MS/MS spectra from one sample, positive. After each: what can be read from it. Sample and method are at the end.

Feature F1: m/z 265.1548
{55.0547[0.04] C4H7+, 59.0496[0.02] C3H7O+, 70.0654[0.02] C4H8N+, 72.0810[0.02] C4H10N+, 81.0337[0.02] C5H5O+, 83.0492[0.03] C5H7O+, 84.0809[0.01] C5H10N+, 86.0965[0.01] C5H12N+, 90.0550[0.01] C3H8NO2+, 100.0756[0.03] C5H10NO+, 101.0597[0.07] C5H9O2+, 102.0549[0.04] C4H8NO2+, 108.0444[0.01] C6H6NO+, 117.0384[0.03], 120.0808[0.05] C8H10N+, 123.0915[0.01] C7H11N2+, 126.0437[0.12], 127.0864[0.03] C6H11N2O+, 136.0757[0.04] C8H10NO+, 142.0865[0.02] C7H12NO2+, 148.0755[0.03] C9H10NO+, 162.0545[0.02] C9H8NO2+, 165.1023[0.26] C9H13N2O+, 166.0862[0.05] C9H12NO2+ loss of C5H9NO, 168.0541[0.01], 182.1173[0.01] C10H16NO2+ loss of C4H5NO, 200.1279[0.05] C10H18NO3+ loss of C4H3N, 206.0810[0.03] C11H12NO3+ loss of C3H9N, 219.0905[0.02], 220.1177[0.01], 228.1229[0.04], 233.0694[0.02], 246.1340[0.05], 247.1079[0.03], 247.1382[0.02], 265.1545[1.00] C14H21N2O3+ precursor}
ID: Likely formula C14H20N2O3 ([M+H]+, ion C14H21N2O3+). A better scan would help confirm this. Confidence 0.71. It comes off at 0.5 min.
Chance of each structure for C14H20N2O3 [M+H]+: Vorinostat, O=C(CCCCCCC(=O)Nc1ccccc1)NO: 0.19 | CCc1cc(CC2(C(=O)O)CCCCC2=O)n(C)n1: 0.05 | something else: 0.76

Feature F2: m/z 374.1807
{59.0495[0.02], 70.0654[0.02], 72.0810[0.02], 77.0598[0.01], 84.0809[0.03], 86.0964[0.03], 87.0442[0.06] C4H7O2+, 89.0597[0.04], 101.0597[0.02], 103.0390[0.10] C4H7O3+, 103.0753[0.02], 104.0422[0.02], 113.0597[0.01], 116.0705[0.02], 120.0808[0.97] C8H10N+, 121.0843[0.05], 127.0499[0.01], 129.1022[0.01], 130.0861[0.01], 131.0492[0.03], 146.0928[0.01], 147.0768[0.01], 149.0597[0.03], 162.0550[0.03], 163.0965[0.10] C7H15O4+, 166.0863[1.00] C9H12NO2+, 167.0902[0.04], 168.0547[0.01], 177.0600[0.01], 191.0919[0.04], 209.1024[0.09] C8H17O6+, 258.0635[0.02], 260.0985[0.02], 273.1449[0.01], 276.0755[0.05]}
ID: Tentative composition C17H28NO8+. This ion alone may not settle the call. Confidence 0.62. It comes off at 0.5 min.

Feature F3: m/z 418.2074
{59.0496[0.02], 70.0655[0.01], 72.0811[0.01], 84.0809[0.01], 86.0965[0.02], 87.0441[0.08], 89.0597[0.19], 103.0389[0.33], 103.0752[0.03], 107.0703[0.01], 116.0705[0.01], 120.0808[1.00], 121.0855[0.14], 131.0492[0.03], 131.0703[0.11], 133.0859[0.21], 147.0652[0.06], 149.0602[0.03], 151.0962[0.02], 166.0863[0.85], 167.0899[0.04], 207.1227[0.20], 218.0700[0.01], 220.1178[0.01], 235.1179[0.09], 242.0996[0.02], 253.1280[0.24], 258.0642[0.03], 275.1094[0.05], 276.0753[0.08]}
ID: Ranked ion formulas (unconfirmed): C19H32NO9+ (88% of fragment height). If right, neutral C19H28O9, [M+NH4]+. Assuming C19H32NO9+: peaks explained: 253.1280 C10H21O7+, 235.1179 C10H19O6+, 207.1227 C9H19O5+, 166.0863 C9H12NO2+, 147.0652 C6H11O4+, 131.0703 C6H11O3+, 103.0389 C4H7O3+, 89.0597 C4H9O2+, 87.0441 C4H7O2+. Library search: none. It comes off at 0.5 min.

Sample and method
Species: Homo sapiens
Acquired on: Q Exactive
Study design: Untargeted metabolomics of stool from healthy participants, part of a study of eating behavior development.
Clinical group: healthy
Method: C18 RP-UHPLC, Q Exactive, positive mode
Material: stool
Extract: ethanol-water (9:1)
Title: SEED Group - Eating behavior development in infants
